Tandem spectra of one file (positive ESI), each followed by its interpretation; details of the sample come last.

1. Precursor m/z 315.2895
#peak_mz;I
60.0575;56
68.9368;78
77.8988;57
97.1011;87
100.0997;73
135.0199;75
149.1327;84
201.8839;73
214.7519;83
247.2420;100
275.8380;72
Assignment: Ion C19H39O3+, likely [M+H]+ of C19H38O3; structure open. tR 1829 s.

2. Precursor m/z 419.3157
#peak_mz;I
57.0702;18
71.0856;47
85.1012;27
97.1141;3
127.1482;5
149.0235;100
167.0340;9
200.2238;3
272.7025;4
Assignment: Tentative formulas, best first: C26H43O4+ (score 0.90, explains 76%). If C26H43O4+: fragment formulas: 167.0340 C8H7O4+, 149.0235 C8H5O3+, 127.1482 C9H19+, 85.1012 C6H13+, 71.0856 C5H11+, 57.0702 C4H9+. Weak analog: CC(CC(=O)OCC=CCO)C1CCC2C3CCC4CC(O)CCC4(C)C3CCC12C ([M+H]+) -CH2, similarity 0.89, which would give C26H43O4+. tR 1824 s.

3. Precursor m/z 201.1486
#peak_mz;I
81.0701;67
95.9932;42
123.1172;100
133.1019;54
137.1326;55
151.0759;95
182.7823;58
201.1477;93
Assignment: Ion C11H21O3+, likely [M+H]+ of C11H20O3; structure open. tR 1784 s.
Peak assignments: 81.0701 C6H9+ (loss of C5H12O3) | 123.1172 C9H15+ (loss of C2H6O3) | 133.1019 C10H13+ (loss of CH8O3) | 137.1326 C10H17+ (loss of CH2O2 + H2O) | 201.1477 C11H21O3+ precursor

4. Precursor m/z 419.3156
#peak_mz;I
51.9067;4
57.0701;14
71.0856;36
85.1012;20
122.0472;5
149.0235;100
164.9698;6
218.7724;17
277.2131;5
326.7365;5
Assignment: Tentative formulas, best first: C26H43O4+ (score 0.73, explains 61%). Top candidate: [M+H]+ of C26H42O4. If C26H43O4+: peaks explained: 149.0235 C8H5O3+, 85.1012 C6H13+, 71.0856 C5H11+, 57.0701 C4H9+. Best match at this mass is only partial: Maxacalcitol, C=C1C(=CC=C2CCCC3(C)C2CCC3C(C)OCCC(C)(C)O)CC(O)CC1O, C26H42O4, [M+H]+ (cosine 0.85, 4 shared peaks). tR 1762 s.

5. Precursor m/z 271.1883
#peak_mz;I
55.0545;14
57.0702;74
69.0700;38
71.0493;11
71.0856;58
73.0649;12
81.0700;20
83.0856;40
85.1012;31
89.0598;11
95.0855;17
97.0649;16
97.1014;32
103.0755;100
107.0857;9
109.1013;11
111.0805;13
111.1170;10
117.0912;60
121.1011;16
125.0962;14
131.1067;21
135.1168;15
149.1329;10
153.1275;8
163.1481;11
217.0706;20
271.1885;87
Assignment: Small ions: 131.1067 C7H15O2+, 117.0912 C6H13O2+, 103.0755 C5H11O2+, 89.0598 C4H9O2+, 85.1012 C6H13+, 73.0649 C4H9O+, 71.0856 C5H11+, 71.0493 C4H7O+, 69.0700 C5H9+, 57.0702 C4H9+, 55.0545 C4H7+. Tentative formulas, best first: C13H28NaO4+ (score 0.08, explains 96%). tR 1812 s.

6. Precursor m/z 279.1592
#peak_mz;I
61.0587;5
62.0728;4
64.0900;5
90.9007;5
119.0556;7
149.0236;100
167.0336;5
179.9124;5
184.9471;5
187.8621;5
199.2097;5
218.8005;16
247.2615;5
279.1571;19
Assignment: Ion C16H23O4+, likely [M+H]+ of C16H22O4; structure open. tR 1822 s.
Peak assignments: 149.0236 C8H5O3+ (loss of C8H18O) | 167.0336 C8H7O4+ (loss of C8H16) | 279.1571 C16H23O4+ precursor
Chance of each structure for C16H22O4 [M+H]+: Diisobutyl phthalate, CC(C)COC(=O)c1ccccc1C(=O)OCC(C)C (0.11) | Dibutyl phthalate, CCCCOC(=O)c1ccccc1C(=O)OCCCC (0.06) | Octyl hydrogen phthalate, CCCCCCCCOC(=O)c1ccccc1C(=O)O (0.06) | 2-Methyl butyl propyl phthalate, CCCOC(=O)c1ccccc1C(=O)OCC(C)CC (0.05) | none of these (0.72)

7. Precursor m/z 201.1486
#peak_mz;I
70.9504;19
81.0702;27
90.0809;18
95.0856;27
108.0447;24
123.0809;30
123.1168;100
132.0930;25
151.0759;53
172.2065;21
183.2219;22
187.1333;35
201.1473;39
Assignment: Ion C11H21O3+, likely [M+H]+ of C11H20O3; structure open. tR 1807 s.
Peak assignments: 81.0702 C6H9+ (loss of C5H12O3) | 95.0856 C7H11+ (loss of C4H10O3) | 123.0809 C8H11O+ (loss of C3H10O2) | 123.1168 C9H15+ (loss of C2H6O3) | 132.0930 C10H12+• | 187.1333 C10H19O3+ (loss of CH2) | 201.1473 C11H21O3+ precursor

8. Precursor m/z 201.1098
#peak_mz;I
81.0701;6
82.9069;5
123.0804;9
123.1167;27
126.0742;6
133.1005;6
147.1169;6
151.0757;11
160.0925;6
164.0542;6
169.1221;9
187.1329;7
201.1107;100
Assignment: Tentative composition C8H18NaO4+. A better scan would help confirm this. tR 1810 s.

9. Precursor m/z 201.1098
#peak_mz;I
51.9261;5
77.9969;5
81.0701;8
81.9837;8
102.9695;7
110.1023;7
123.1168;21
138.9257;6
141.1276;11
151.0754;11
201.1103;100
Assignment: No annotation. tR 1766 s.

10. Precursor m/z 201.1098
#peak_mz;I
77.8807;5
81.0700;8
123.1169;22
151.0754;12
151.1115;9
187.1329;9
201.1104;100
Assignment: Tentative composition C8H18NaO4+. The call may need more than this one scan. tR 1788 s.

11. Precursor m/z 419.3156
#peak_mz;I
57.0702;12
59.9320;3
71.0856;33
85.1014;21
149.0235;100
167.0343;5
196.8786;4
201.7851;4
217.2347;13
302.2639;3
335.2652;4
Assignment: Tentative formulas, best first: C26H43O4+ (score 0.85, explains 67%). Top candidate: [M+H]+ of C26H42O4. If C26H43O4+: assigned ions: 167.0343 C8H7O4+, 149.0235 C8H5O3+, 85.1014 C6H13+, 71.0856 C5H11+, 57.0702 C4H9+. tR 1803 s.

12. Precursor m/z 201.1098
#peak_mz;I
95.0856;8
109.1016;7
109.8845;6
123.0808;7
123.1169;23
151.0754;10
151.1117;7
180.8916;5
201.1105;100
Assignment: No annotation. tR 1831 s.

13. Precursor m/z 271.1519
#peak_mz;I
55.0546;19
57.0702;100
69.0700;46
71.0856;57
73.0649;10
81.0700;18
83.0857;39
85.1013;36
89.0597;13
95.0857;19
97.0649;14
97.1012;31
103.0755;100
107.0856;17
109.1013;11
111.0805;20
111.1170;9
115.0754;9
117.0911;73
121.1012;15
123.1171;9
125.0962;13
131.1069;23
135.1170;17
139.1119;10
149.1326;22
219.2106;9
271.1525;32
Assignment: Small ions: 135.1170 C10H15+, 131.1069 C7H15O2+, 121.1012 C9H13+, 117.0911 C6H13O2+, 115.0754 C6H11O2+, 111.1170 C8H15+, 109.1013 C8H13+, 107.0856 C8H11+, 103.0755 C5H11O2+, 97.1012 C7H13+, 95.0857 C7H11+, 89.0597 C4H9O2+, 85.1013 C6H13+, 83.0857 C6H11+, 81.0700 C6H9+, 73.0649 C4H9O+, 71.0856 C5H11+, 69.0700 C5H9+, 57.0702 C4H9+, 55.0546 C4H7+. Tentative formulas, best first: C12H24NaO5+ (score 0.09, explains 100%). tR 1813 s.

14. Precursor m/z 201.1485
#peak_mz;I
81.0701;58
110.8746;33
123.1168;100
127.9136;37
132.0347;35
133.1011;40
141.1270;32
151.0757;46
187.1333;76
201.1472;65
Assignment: Ion C11H21O3+, likely [M+H]+ of C11H20O3; structure open. tR 1763 s.
Peak assignments: 81.0701 C6H9+ (loss of C5H12O3) | 123.1168 C9H15+ (loss of C2H6O3) | 133.1011 C10H13+ (loss of CH8O3) | 141.1270 C9H17O+ (loss of C2H4O2) | 187.1333 C10H19O3+ (loss of CH2) | 201.1472 C11H21O3+ precursor

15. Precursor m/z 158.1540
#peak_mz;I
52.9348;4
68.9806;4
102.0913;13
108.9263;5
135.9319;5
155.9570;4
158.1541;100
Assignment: Ion C9H20NO+, likely [M+H]+ of C9H19NO; structure open. tR 1790 s.

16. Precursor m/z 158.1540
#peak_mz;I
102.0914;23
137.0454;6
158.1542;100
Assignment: Ion C9H20NO+, likely [M+H]+ of C9H19NO; structure open. A better scan would help confirm this. tR 1767 s.
Peak assignments: 102.0914 C5H12NO+ (loss of C4H8) | 158.1542 C9H20NO+ precursor

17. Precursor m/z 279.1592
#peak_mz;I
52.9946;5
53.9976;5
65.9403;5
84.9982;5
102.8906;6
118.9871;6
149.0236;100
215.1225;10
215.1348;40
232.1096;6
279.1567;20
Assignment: Ion C16H23O4+, likely [M+H]+ of C16H22O4; structure open. Likely class: Benzene and substituted derivatives. tR 1801 s.
Peak assignments: 149.0236 C8H5O3+ (loss of C8H18O) | 279.1567 C16H23O4+ precursor
Chance of each structure for C16H22O4 [M+H]+: Octyl hydrogen phthalate, CCCCCCCCOC(=O)c1ccccc1C(=O)O (0.13) | none of these (0.87)

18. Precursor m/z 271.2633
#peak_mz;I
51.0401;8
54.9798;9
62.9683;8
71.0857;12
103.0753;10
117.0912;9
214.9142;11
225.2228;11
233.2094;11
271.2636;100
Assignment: Tentative composition C17H35O2+. tR 1802 s.

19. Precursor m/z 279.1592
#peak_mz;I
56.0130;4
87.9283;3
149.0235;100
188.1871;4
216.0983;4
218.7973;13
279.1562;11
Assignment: Ion C16H23O4+, likely [M+H]+ of C16H22O4; structure open. Likely class: Benzene and substituted derivatives. tR 1779 s.
Peak assignments: 149.0235 C8H5O3+ (loss of C8H18O) | 279.1562 C16H23O4+ precursor
Chance of each structure for C16H22O4 [M+H]+: Octyl hydrogen phthalate, CCCCCCCCOC(=O)c1ccccc1C(=O)O (0.15) | Dibutyl phthalate, CCCCOC(=O)c1ccccc1C(=O)OCCCC (0.05) | Diisobutyl phthalate, CC(C)COC(=O)c1ccccc1C(=O)OCC(C)C (0.04) | none of these (0.76)

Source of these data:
Source given for the study: environmental samples
Method: laboratory 24
Extract: PPL solid-phase extraction
Material: algae extract 45% in marine DOM
Data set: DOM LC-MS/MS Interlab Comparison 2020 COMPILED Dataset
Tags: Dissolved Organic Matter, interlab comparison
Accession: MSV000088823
